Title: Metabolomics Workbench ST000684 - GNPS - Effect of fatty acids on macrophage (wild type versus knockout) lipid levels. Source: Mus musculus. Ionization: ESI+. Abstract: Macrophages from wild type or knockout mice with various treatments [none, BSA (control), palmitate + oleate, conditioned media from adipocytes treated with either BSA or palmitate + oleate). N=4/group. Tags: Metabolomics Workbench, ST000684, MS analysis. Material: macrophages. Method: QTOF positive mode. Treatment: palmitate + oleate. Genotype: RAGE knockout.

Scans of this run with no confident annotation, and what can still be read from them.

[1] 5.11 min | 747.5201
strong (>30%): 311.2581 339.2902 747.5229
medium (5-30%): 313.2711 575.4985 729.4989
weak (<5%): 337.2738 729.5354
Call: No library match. No confident formula.

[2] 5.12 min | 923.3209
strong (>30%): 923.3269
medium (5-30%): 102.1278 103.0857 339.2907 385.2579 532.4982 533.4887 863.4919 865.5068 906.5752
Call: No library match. No confident formula. By mass alone: 103.0857 C4H11N2O+, 102.1278 C6H16N+.

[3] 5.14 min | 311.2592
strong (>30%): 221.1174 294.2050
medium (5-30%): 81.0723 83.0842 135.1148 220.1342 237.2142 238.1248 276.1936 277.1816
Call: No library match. No confident formula.

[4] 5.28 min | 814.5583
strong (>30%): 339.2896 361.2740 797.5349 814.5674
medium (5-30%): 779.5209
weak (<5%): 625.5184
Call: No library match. No confident formula. Precursor loses NH3 to 797.5349, H2O + NH3 to 779.5209.

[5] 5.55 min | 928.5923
strong (>30%): 651.5347 928.5928 [C49H87NO13P+ (precursor)]
medium (5-30%): 911.5658 [C49H84O13P+ (NH3 lost)]
Call: A weak lead: PI 40:6, C49H83O13P, [M+NH4]+.

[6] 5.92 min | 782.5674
strong (>30%): 782.5686 [C44H81NO8P+ (precursor)]
medium (5-30%): 184.0732 [C5H15NO4P+] 593.5723
weak (<5%): 765.5837
Call: Ion C44H81NO8P+, likely [M+H]+ of C44H80NO8P; structure open. Class: Glycerophospholipids.

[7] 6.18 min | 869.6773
strong (>30%): 184.0733 [C5H15NO4P+] 782.5668 [C44H81NO8P+ (C5H13N lost)] 811.5956 [C45H84N2O8P+ (C4H10 lost)]
medium (5-30%): 185.0755 810.5822
weak (<5%): 186.0796
Call: Tentative composition C49H94N2O8P+.

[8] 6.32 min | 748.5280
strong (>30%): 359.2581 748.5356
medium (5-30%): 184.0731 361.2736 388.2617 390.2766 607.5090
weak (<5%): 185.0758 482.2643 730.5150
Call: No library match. Candidate ion formulas, none certain: C43H75NO7P+, score 0.89. The first would be C43H74NO7P as [M+H]+. Under C43H75NO7P+: fragment formulas: 730.5150 C43H73NO6P+, 482.2643 C25H41NO6P+, 361.2736 C23H37O3+, 359.2581 C23H35O3+, 184.0731 C5H15NO4P+. Precursor loses C2H8NO4P to 607.5090.

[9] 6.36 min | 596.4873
strong (>30%): 561.4570 579.4606 [C35H63O6+ (NH3 lost)] 596.4893 [C35H66NO6+ (precursor)]
medium (5-30%): 207.1006 [C12H15O3+] 225.1124 [C12H17O4+] 291.1622 309.1691 [C17H25O5+] 421.3402 477.3871 579.5279
Call: Tentative composition C35H66NO6+.

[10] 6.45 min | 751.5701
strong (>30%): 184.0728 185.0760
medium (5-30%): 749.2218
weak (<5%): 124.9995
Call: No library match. Candidate ion formulas, none certain: C41H81N2NaO6P+, score 0.08.

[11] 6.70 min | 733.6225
strong (>30%): 184.0724 [C5H15NO4P+] 592.5692 [C38H74NO3+]
medium (5-30%): 578.5223 593.5736
Call: Probably SM 36:0;O2, C41H85N2O6P, as [M+H]+.

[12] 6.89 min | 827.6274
strong (>30%): 603.5361 827.6381
medium (5-30%): 184.0726 [C5H15NO4P+] 627.5377 628.5387 726.5478 768.5540 [C43H79NO8P+ (C3H9N lost)] 769.5607 [C43H80NO8P+•]
Call: Tentative composition C46H88N2O8P+. This ion alone may not settle the call.

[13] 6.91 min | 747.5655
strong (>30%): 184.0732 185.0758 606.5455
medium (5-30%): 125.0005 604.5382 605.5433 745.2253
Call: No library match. Candidate ion formulas, none certain: C40H80N2O8P+, score 0.22. Precursor loses C2H8NO4P to 606.5455.

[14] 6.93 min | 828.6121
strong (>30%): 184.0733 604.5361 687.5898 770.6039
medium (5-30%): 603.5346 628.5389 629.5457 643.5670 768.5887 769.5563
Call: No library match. No confident formula. Precursor loses C2H4O2 to 768.5887, C2H8NO4P to 687.5898.

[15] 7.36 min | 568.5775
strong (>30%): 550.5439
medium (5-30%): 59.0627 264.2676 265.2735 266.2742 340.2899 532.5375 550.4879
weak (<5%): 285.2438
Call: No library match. Candidate ion formulas, none certain: C40H74N+, score 0.09.
